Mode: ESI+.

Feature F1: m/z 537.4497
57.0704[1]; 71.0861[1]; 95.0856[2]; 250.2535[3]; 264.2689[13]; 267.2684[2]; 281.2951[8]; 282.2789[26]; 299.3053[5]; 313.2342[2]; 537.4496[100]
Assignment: By mass alone: 95.0856 C7H11+, 71.0861 C5H11+. Observed at 7.6 min.

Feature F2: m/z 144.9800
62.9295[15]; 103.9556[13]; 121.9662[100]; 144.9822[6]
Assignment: Reads as inorganic or metal-containing ion. This scan alone may not settle the call. Observed at 7.6 min.

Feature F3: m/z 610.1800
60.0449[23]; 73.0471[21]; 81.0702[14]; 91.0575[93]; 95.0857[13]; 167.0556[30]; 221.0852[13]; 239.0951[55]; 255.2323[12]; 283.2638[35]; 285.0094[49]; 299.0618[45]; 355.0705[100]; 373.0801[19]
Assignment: Reads as siloxane background ion. Observed at 7.6 min.

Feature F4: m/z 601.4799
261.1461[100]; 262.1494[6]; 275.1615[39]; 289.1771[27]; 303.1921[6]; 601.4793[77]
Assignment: Tentative formulas, best first: C33H65N2O7+ (score 0.31, explains 87%). Observed at 7.6 min.

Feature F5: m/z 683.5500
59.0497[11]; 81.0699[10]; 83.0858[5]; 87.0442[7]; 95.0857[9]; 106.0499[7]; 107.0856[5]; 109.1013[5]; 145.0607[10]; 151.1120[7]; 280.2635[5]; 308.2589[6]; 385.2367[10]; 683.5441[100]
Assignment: By mass alone: 151.1120 C10H15O+, 145.0607 C5H9N2O3+, 109.1013 C8H13+, 107.0856 C8H11+, 106.0499 C3H8NO3+, 95.0857 C7H11+, 87.0442 C4H7O2+, 83.0858 C6H11+, 81.0699 C6H9+, 59.0497 C3H7O+. Observed at 7.6 min.

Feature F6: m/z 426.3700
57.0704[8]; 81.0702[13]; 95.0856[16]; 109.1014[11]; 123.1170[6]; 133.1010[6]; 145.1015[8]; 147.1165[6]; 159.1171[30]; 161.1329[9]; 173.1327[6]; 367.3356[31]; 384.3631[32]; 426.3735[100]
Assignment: By mass alone: 173.1327 C13H17+, 161.1329 C12H17+, 159.1171 C12H15+, 147.1165 C11H15+, 145.1015 C11H13+, 123.1170 C9H15+, 109.1014 C8H13+, 95.0856 C7H11+, 81.0702 C6H9+, 57.0704 C4H9+. Observed at 7.6 min.

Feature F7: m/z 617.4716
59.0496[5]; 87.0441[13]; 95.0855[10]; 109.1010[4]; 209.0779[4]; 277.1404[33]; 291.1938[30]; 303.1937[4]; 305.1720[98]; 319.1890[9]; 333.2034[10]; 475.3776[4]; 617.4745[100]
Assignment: By mass alone: 95.0855 C7H11+, 87.0441 C4H7O2+. Observed at 7.6 min.

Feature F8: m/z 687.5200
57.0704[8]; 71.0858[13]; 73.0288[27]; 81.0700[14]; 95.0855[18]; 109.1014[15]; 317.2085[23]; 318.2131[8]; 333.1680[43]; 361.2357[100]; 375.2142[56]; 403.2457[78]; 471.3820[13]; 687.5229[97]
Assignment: By mass alone: 109.1014 C8H13+, 95.0855 C7H11+, 81.0700 C6H9+, 73.0288 C3H5O2+, 71.0858 C5H11+, 57.0704 C4H9+. Observed at 7.6 min.

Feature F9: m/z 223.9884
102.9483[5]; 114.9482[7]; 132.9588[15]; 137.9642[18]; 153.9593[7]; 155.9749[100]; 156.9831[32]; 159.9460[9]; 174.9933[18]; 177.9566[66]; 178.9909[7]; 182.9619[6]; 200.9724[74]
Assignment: Reads as inorganic or metal-containing ion. Observed at 7.7 min.

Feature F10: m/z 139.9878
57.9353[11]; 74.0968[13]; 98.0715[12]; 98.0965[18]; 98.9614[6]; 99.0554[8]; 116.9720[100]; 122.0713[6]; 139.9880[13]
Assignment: Likely nickel adduct ion: NiC4H6N2+. Observed at 7.7 min.

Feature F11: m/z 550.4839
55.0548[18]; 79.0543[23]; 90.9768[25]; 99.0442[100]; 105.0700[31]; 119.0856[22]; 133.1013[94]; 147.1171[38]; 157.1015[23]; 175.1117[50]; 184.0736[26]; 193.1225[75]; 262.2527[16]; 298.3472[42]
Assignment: Tentative formulas, best first: C34H64NO4+ (score 0.88, explains 95%). Under C34H64NO4+: peaks explained: 298.3472 C20H44N+, 262.2527 C18H32N+, 193.1225 C12H17O2+, 175.1117 C12H15O+, 157.1015 C12H13+, 147.1171 C11H15+, 119.0856 C9H11+, 105.0700 C8H9+, 99.0442 C5H7O2+, 79.0543 C6H7+, 55.0548 C4H7+. Observed at 7.7 min.

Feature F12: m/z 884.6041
67.0546[4] C5H7+; 81.0705[8] C6H9+; 86.0966[9] C5H12N+; 95.0857[7] C7H11+; 167.9805[4]; 184.0741[15]; 185.0426[10] C6H10NaO5+; 203.0532[13] C6H12NaO6+; 283.0185[59] C7H9NO11+•; 305.0853[7] C10H18NaO9+; 347.0950[33] C12H20NaO10+; 365.1059[42] C12H22NaO11+; 722.5591[10] C42H76NO8+; 884.6080[100] C46H87NNaO13+ precursor
Assignment: Probably Hex2Cer 34:1;O2, C46H87NO13, as [M+Na]+. Observed at 7.7 min.

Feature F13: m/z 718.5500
57.0704[11] C4H9+; 67.0546[5] C5H7+; 69.0703[7] C5H9+; 71.0859[9] C5H11+; 81.0701[9] C6H9+; 83.0858[8] C6H11+; 85.1014[7] C6H13+; 86.0966[7] C5H12N+; 95.0856[11] C7H11+; 97.1013[6] C7H13+; 109.1013[7] C8H13+; 184.0735[100] C5H15NO4P+; 577.5187[32] C37H69O4+; 578.5212[4]
Assignment: Best ion formula, uncertain: C38H77N3O7P+. Another ion of the same compound would help confirm this. Observed at 7.7 min.

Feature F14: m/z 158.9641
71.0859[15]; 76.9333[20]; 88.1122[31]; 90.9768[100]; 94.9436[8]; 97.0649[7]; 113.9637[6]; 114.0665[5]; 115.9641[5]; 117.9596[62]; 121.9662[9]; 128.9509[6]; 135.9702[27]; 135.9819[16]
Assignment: Reads as inorganic or metal-containing ion. Observed at 7.7 min.

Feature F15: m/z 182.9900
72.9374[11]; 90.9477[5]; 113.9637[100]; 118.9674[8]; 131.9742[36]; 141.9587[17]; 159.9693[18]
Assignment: Reads as inorganic or metal-containing ion. Observed at 7.7 min.

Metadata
Organism: Homo sapiens
Acquired on: Q Exactive
Preparation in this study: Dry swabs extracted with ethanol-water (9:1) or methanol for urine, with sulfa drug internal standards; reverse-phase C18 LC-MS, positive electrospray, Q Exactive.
This injection: clinical group: healthy; material: vagina; extract: ethanol-water (9:1); method: C18 positive ESI, Q Exactive
Study: Amerindians UrbanizationGradient
